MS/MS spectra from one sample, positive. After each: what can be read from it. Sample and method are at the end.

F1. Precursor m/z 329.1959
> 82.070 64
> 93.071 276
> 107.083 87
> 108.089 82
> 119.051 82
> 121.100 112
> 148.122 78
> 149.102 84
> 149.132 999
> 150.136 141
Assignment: Ion C17H29O6+, likely [M+H]+ of C17H28O6; structure open. A better scan would help confirm this. Confidence 0.88. Retention 5.2 min.
Fragment ions: 149.132 = C11H17+; 93.071 = C7H9+

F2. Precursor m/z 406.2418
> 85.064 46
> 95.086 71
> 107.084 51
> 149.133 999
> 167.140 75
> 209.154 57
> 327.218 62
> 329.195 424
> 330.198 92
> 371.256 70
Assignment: Best ion formula, uncertain: C19H36NO8+. A better scan would help confirm this. Confidence 0.88. Retention 5.3 min.
Fragment ions: 329.195 = C17H29O6+ (loss of C2H7NO2); 209.154 = C13H21O2+; 149.133 = C11H17+; 95.086 = C7H11+; 85.064 = C5H9O+

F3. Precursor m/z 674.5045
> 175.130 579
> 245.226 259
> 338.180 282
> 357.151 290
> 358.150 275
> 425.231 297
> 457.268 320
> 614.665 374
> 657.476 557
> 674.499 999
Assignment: Composition C33H72NO12+; not identified further. A better scan would help confirm this. Much of the strong signal is not assigned to this ion. Retention 5.3 min.

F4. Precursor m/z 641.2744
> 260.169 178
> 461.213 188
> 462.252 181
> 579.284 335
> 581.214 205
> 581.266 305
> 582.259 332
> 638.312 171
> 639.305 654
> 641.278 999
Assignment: Losses from the precursor: C6H12O6 to 461.213. Retention 5.3 min.

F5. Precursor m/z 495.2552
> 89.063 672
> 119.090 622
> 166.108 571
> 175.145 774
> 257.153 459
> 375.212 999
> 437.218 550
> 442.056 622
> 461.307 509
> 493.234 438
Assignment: Best ion formula, uncertain: C24H40NaO9+. A better scan would help confirm this. Much of the strong signal is not assigned to this ion. Retention 5.3 min.

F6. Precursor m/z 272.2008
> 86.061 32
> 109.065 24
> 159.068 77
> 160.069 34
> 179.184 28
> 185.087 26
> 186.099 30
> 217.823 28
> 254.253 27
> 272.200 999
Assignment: Best ion formula, uncertain: C18H26NO+. Retention 5.3 min.

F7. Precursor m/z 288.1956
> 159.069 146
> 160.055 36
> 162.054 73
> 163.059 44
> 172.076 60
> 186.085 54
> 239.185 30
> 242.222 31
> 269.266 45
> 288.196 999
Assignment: Composition C18H26NO2+; not identified further. Retention 5.4 min.

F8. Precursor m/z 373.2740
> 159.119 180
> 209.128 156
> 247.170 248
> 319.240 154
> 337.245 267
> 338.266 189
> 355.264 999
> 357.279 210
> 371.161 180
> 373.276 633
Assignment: Tentative formulas, best first: C24H37O3+ (32% of fragment height). If C24H37O3+: peaks explained: 355.264 C24H35O2+, 319.240 C24H31+, 247.170 C16H23O2+. Losses from the precursor: H2O to 355.264. Retention 5.4 min.

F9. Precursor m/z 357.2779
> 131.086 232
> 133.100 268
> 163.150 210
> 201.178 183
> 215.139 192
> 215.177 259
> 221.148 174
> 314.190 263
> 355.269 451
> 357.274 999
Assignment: Fragments with one fitting formula: 133.100 C10H13+, 131.086 C10H11+. Retention 5.4 min.

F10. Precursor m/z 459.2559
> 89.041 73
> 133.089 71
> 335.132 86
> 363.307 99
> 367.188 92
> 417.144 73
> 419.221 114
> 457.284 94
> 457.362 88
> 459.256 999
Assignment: Composition C21H40NaO9+; not identified further. This ion alone may not settle the call. Retention 5.4 min.

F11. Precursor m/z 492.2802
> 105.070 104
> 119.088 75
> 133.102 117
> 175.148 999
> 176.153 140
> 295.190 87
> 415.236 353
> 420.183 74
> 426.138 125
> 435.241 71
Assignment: Ion C23H42NO10+, likely [M+NH4]+ of C23H38O10; structure open. A better scan would help confirm this. Confidence 0.87. Retention 5.4 min.
Fragment ions: 420.183 = C18H30NO10+ (loss of C5H12); 295.190 = C17H27O4+; 175.148 = C13H19+; 105.070 = C8H9+

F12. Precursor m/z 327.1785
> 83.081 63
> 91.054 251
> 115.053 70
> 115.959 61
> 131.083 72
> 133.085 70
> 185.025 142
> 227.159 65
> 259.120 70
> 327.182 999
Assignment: Fragments with one fitting formula: 91.054 C7H7+. Retention 5.5 min.

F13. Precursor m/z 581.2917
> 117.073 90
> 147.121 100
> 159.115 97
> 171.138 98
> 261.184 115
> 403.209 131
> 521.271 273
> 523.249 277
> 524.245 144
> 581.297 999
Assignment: Best ion formula, uncertain: C30H45O11+. A better scan would help confirm this. Retention 5.5 min.

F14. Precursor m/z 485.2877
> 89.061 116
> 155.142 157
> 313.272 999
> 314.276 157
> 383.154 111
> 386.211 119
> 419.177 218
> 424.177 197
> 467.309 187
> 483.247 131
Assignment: Tentatively the lipid LPG 16:0 (C22H45O9P, [M+H]+). Much of the strong signal is not assigned to this ion. Retention 5.5 min.

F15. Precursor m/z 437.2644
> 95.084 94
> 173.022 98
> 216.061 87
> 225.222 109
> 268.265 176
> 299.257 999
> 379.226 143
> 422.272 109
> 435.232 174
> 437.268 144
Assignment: Tentatively the lipid LPA 18:1 (C21H41O7P, [M+H]+). A better scan would help confirm this. Confidence 0.65. Retention 5.5 min.
Fragment ions: 437.268 = precursor; 379.226 = C18H36O6P+ (loss of C3H6O); 299.257 = C18H35O3+; 225.222 = C15H29O+; 95.084 = C7H11+

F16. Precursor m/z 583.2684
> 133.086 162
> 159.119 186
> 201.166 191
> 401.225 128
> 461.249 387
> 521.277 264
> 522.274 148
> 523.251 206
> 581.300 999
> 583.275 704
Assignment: Best ion formula, uncertain: C27H44NaO12+. A better scan would help confirm this. Retention 5.5 min.

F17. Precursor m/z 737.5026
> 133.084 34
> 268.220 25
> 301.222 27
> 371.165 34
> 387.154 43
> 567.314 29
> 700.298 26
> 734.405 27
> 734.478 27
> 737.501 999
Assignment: Composition C36H74NaO13+; not identified further. This ion alone may not settle the call. Retention 5.5 min.

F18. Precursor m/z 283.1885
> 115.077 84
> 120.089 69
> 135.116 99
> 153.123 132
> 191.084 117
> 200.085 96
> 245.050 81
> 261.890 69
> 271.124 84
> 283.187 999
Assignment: Best ion formula, uncertain: C14H28NaO4+. A better scan would help confirm this. Retention 5.5 min.

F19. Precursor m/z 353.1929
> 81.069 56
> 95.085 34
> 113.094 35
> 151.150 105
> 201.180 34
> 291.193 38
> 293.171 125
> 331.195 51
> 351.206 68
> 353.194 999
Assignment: Best ion formula, uncertain: C17H30NaO6+. Retention 5.5 min.

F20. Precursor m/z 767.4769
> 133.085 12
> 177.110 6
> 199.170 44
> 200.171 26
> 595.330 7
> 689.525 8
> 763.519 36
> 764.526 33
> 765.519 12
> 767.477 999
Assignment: [M+Na]+ of C36H72O15; best candidate, uncertain: CCCCCCCCCC(=O)OCCOCCOCCOCCOCCOCCOCCOCCOCCOCCOCCOCCOCCO. Retention 5.6 min.

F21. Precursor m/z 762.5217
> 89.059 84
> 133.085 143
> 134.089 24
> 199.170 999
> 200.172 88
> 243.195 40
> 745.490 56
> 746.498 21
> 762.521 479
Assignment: Likely CCCCCCCCCC(=O)OCCOCCOCCOCCOCCOCCOCCOCCOCCOCCOCCOCCOCCO (C36H72O15, [M+NH4]+). Class: Fatty Acyls. Confidence 0.73. Retention 5.6 min.
Ranked candidates for C36H72O15 [M+NH4]+: CCCCCCCCCC(=O)OCCOCCOCCOCCOCCOCCOCCOCCOCCOCCOCCOCCOCCO: 0.73; none of these: 0.27
Fragment ions: 762.521 = precursor; 745.490 = C36H73O15+ (loss of NH3); 199.170 = C12H23O2+; 133.085 = C6H13O3+; 89.059 = C4H9O2+

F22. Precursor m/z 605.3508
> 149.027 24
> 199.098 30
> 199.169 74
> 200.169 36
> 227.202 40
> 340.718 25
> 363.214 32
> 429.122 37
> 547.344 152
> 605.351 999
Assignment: Composition C28H54NaO12+; not identified further. A better scan would help confirm this. Retention 5.6 min.

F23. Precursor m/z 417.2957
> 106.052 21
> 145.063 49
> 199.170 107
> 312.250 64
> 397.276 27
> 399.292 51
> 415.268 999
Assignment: Best ion formula, uncertain: C21H41N2O6+. A better scan would help confirm this. Much of the strong signal is not assigned to this ion. Retention 5.6 min.

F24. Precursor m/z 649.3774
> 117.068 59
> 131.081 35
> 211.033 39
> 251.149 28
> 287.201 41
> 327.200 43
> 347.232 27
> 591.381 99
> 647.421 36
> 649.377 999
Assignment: Best ion formula, uncertain: C30H58NaO13+. A better scan would help confirm this. Retention 5.7 min.

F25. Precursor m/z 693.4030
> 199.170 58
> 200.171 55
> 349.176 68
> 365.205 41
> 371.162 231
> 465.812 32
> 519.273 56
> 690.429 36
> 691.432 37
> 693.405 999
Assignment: Best ion formula, uncertain: C32H62NaO14+. This ion alone may not settle the call. Retention 5.7 min.

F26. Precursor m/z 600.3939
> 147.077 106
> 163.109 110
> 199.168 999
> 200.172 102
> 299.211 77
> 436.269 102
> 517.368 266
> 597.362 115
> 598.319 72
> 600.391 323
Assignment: Best ion formula, uncertain: C28H58NO12+. A better scan would help confirm this. Confidence 0.78. Retention 5.7 min.
Fragment ions: 600.391 = precursor; 199.168 = C12H23O2+

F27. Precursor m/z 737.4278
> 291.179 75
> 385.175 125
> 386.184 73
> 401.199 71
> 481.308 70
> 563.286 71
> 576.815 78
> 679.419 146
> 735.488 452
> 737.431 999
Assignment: Composition C34H66NaO15+; not identified further. This ion alone may not settle the call. Retention 5.7 min.

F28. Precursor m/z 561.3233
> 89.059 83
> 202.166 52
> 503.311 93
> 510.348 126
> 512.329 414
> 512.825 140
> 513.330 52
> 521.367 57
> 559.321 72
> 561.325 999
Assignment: Composition C26H50NaO11+; not identified further. A better scan would help confirm this. Retention 5.7 min.

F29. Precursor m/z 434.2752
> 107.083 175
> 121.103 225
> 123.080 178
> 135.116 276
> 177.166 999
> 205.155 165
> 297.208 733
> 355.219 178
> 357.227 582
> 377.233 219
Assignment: Best ion formula, uncertain: C21H40NO8+. Retention 5.7 min.

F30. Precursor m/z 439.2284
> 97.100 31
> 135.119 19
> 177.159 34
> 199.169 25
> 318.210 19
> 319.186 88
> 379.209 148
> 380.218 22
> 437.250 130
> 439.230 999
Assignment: Composition C21H36NaO8+; not identified further. A better scan would help confirm this. Confidence 0.92. Retention 5.7 min.
Fragment ions: 439.230 = precursor; 379.209 = C19H32NaO6+ (loss of C2H4O2); 319.186 = C17H28NaO4+; 199.169 = C12H23O2+; 97.100 = C7H13+

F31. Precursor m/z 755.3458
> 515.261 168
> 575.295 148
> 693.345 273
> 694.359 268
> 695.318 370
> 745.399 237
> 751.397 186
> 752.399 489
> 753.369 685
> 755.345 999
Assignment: Best ion formula, uncertain: C35H56NaO16+. This ion alone may not settle the call. Retention 5.7 min.

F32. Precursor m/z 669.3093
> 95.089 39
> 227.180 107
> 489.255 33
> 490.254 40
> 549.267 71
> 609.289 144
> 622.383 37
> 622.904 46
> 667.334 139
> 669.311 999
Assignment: Best ion formula, uncertain: C31H50NaO14+. Retention 5.8 min.

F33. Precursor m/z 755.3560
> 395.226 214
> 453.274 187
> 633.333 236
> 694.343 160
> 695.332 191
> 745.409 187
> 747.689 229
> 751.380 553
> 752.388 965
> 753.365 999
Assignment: Losses from the precursor: C2H4O2 to 695.332. Retention 5.8 min.

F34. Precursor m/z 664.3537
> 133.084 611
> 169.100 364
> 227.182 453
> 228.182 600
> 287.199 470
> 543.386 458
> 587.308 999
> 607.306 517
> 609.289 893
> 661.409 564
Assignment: Best ion formula, uncertain: C39H46N5O5+. A better scan would help confirm this. Confidence 0.70. Retention 5.8 min.
Fragment ions: 607.306 = C37H41N3O5+•; 587.308 = C33H41N5O5+•; 287.199 = C19H27O2+; 228.182 = C10H22N5O+; 169.100 = C13H13+

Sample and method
Organism or sample type: Homo sapiens
Instrument: maXis
Study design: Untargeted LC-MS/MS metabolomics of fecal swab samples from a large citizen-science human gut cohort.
Material: feces
Clinical group: unhealthy (not otherwise specified)
Extract: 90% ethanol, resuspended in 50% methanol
Project: AmericanGut3K dataset
Keywords: Fecal
Repository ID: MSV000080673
